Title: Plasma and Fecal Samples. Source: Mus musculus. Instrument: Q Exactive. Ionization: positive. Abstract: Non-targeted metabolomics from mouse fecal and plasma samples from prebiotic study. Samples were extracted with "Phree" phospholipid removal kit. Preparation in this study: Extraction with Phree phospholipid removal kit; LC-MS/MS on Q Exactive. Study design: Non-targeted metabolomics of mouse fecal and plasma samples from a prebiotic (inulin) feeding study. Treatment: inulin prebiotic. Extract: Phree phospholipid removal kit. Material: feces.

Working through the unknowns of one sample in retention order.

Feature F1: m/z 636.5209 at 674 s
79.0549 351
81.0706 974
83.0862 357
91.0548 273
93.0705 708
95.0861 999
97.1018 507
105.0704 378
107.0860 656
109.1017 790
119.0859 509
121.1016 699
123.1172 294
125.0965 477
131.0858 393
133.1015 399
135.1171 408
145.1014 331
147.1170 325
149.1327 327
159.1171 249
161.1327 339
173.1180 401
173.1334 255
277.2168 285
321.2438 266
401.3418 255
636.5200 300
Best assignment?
Ranked ion formulas (unconfirmed): C38H70NO6+, score 0.86. Assuming C38H70NO6+: fragments: 109.1017 C8H13+, 95.0861 C7H11+, 93.0705 C7H9+, 81.0706 C6H9+.

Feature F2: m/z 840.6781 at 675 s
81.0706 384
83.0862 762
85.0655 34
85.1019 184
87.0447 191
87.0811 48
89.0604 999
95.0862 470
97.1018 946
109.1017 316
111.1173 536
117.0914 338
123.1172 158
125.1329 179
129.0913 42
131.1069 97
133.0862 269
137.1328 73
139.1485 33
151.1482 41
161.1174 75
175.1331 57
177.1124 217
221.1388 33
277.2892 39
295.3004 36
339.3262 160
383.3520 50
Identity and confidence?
Ion formula probably C45H94NO12+. This ion alone may not settle the call. Confidence 0.83.

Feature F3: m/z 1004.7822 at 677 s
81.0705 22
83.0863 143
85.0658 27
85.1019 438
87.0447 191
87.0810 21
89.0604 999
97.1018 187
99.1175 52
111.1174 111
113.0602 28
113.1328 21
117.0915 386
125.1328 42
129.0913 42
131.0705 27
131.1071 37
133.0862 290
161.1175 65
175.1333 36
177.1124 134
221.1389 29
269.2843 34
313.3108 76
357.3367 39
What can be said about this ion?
By mass alone: 117.0915 C6H13O2+, 89.0604 C4H9O2+, 85.1019 C6H13+. Commonly read as 89.0604 (polyethylene glycol unit), though other structures fit.

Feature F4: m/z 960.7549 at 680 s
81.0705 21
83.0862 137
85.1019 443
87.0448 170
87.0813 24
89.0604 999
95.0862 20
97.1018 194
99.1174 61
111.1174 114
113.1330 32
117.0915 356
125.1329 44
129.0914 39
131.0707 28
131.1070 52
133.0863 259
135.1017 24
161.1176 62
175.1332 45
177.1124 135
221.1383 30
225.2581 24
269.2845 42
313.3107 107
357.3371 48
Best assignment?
Ion formula probably C50H106NO15+. Confidence 0.56.

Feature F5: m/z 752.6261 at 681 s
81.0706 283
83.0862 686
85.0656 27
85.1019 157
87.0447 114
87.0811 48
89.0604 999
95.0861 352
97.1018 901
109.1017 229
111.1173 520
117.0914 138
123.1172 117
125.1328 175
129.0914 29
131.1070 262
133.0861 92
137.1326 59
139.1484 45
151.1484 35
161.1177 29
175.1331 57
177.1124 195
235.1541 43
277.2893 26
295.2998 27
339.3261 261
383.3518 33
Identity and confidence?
By mass alone: 97.1018 C7H13+, 89.0604 C4H9O2+, 83.0862 C6H11+. Commonly read as 89.0604 (polyethylene glycol unit), though other structures fit. Ranked ion formulas (unconfirmed): C41H86NO10+, score 0.32.

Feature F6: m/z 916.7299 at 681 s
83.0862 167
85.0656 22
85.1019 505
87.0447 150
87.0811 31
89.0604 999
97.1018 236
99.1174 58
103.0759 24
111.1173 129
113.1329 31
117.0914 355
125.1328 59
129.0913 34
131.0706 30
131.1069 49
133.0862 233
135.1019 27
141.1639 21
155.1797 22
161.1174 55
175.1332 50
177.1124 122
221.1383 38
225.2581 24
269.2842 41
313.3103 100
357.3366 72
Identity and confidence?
By mass alone: 117.0914 C6H13O2+, 89.0604 C4H9O2+, 85.1019 C6H13+. Commonly read as 89.0604 (polyethylene glycol unit), though other structures fit.

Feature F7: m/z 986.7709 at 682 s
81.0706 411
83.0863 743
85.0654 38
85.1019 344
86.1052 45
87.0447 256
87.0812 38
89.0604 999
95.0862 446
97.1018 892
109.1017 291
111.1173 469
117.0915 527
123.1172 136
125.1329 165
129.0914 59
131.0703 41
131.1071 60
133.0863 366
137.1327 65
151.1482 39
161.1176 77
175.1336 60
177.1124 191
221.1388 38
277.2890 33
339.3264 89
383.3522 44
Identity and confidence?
By mass alone: 97.1018 C7H13+, 89.0604 C4H9O2+, 83.0863 C6H11+. Commonly read as 89.0604 (polyethylene glycol unit), though other structures fit.

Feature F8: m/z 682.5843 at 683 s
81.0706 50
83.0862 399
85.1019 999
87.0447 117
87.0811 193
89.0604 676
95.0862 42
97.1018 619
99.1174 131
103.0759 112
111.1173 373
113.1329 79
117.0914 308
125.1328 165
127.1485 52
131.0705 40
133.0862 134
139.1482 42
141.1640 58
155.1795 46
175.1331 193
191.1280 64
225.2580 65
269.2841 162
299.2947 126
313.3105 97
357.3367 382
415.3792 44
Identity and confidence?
Fragments: 357.3367 C22H45O3+, 117.0914 C6H13O2+, 111.1173 C8H15+, 97.1018 C7H13+, 85.1019 C6H13+, 83.0862 C6H11+. Ion formula probably C37H80NO9+. Confidence 0.56.

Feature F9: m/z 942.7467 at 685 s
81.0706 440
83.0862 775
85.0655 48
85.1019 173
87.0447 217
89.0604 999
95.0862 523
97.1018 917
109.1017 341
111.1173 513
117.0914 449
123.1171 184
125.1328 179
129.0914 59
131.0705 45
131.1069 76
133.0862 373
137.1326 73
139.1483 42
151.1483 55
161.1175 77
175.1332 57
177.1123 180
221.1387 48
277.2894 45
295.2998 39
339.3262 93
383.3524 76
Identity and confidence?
By mass alone: 97.1018 C7H13+, 89.0604 C4H9O2+, 83.0862 C6H11+. Commonly read as 89.0604 (polyethylene glycol unit), though other structures fit.

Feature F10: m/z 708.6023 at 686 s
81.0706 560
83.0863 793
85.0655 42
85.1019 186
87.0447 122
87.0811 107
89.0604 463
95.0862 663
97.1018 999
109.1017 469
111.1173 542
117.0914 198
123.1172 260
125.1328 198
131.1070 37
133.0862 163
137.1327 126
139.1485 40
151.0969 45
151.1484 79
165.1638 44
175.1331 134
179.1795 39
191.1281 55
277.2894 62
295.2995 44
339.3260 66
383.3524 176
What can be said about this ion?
By mass alone: 97.1018 C7H13+, 95.0862 C7H11+, 83.0863 C6H11+.

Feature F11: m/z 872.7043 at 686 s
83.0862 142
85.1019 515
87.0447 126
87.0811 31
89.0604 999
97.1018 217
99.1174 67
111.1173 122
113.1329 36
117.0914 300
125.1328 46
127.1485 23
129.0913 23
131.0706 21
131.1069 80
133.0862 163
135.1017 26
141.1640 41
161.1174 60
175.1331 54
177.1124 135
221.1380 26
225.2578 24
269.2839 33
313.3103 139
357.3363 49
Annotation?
Main product ions: 313.3103 C20H41O2+, 117.0914 C6H13O2+, 97.1018 C7H13+, 87.0447 C4H7O2+, 85.1019 C6H13+, 83.0862 C6H11+. Likely formula C46H94O13 ([M+NH4]+, ion C46H98NO13+). Likely class: Organooxygen compounds. Confidence 0.78.
Chance of each structure for C46H94O13 [M+NH4]+: CCCCCCCCCCCCCCCCOCCOCCOCCOCCOCCOCCOCCOCCOCCOCCOCCOCCOCCCCCC, p=0.08; CCCCCCCCCCCCCCCCOCC(C)OCC(C)OCC(C)OCC(C)OCC(C)OCC(C)OCCOCCOCCOCCOCCOCCO (in silico), p=0.04; something else, p=0.88

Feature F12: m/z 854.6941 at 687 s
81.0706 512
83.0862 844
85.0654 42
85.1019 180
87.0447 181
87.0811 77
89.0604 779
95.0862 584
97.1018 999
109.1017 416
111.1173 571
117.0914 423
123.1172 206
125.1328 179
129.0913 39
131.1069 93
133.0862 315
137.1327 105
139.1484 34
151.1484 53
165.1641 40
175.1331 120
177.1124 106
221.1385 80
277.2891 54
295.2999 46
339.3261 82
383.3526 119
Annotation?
Ion formula probably C46H96NO12+. This ion alone may not settle the call. Confidence 0.73.

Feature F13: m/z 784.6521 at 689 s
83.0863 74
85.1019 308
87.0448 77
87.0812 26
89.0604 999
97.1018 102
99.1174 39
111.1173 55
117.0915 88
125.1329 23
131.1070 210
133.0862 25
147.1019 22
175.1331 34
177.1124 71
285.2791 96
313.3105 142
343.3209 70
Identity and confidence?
Ion formula probably C42H90NO11+. Confidence 0.60.

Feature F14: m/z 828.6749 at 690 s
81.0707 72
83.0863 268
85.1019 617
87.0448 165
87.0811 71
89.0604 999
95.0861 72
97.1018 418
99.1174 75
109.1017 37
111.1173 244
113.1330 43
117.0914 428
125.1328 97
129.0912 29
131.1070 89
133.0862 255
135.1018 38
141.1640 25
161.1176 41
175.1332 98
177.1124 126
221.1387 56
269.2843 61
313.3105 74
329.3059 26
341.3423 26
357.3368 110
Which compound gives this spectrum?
Likely formula C44H90O12 ([M+NH4]+, ion C44H94NO12+). Confidence 0.71.

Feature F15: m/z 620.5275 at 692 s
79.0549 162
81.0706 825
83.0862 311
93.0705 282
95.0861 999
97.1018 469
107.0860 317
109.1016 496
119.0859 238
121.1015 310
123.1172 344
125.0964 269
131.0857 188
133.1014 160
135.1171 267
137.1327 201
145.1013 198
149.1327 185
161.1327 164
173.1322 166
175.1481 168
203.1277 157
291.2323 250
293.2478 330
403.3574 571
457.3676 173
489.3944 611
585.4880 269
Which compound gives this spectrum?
Likely formula C38H66O5 ([M+NH4]+, ion C38H70NO5+). This scan alone may not settle the call. Confidence 0.86.

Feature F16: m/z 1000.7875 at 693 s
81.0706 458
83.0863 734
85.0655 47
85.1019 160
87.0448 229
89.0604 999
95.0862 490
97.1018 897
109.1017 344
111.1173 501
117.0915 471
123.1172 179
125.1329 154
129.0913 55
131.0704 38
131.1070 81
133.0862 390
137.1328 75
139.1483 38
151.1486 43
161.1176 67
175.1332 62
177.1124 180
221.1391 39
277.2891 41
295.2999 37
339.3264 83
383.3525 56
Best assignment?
Ion formula probably C53H110NO15+. This ion alone may not settle the call. Confidence 0.70.

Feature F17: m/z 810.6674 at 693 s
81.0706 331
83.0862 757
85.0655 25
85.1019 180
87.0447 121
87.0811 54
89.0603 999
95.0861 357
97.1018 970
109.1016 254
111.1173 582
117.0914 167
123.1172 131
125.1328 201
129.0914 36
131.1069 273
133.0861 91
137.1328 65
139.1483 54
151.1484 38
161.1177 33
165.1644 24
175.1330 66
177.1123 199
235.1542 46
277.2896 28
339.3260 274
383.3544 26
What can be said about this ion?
Ion formula probably C44H92NO11+. This ion alone may not settle the call. Confidence 0.67.

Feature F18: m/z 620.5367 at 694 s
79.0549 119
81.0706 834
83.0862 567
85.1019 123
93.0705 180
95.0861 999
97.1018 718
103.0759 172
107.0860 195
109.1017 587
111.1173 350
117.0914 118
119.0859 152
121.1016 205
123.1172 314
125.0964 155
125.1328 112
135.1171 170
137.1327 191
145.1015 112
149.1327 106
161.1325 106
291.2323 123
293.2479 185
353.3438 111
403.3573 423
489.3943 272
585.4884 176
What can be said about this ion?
By mass alone: 97.1018 C7H13+, 95.0861 C7H11+, 81.0706 C6H9+. Ranked ion formulas (unconfirmed): C37H70N3O4+, score 0.18.

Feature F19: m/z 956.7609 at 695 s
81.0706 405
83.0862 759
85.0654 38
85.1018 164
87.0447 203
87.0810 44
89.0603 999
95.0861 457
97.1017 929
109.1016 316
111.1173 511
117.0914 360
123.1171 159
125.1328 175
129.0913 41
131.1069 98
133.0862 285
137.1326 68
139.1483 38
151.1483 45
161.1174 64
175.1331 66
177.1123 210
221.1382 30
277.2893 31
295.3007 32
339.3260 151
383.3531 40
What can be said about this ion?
Peaks explained: 111.1173 C8H15+, 97.1017 C7H13+, 83.0862 C6H11+. Ion formula probably C51H106NO14+. Confidence 0.51.
